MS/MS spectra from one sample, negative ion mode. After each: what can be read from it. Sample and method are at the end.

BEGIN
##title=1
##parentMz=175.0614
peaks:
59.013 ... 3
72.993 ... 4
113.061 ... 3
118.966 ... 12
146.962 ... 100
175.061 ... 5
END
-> Composition C7H11O5-; not identified further. Some main peaks are unassigned, so the spectrum may be mixed.

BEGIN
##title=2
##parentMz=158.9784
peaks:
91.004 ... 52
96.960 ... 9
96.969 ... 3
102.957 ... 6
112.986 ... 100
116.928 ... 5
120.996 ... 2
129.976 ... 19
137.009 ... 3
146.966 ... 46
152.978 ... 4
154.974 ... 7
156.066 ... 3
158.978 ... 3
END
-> Reads as inorganic or metal-containing ion.

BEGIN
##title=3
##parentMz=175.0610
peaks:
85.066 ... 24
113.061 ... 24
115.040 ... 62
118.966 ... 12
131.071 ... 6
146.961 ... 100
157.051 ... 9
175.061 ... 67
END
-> Composition C7H11O5-; not identified further.
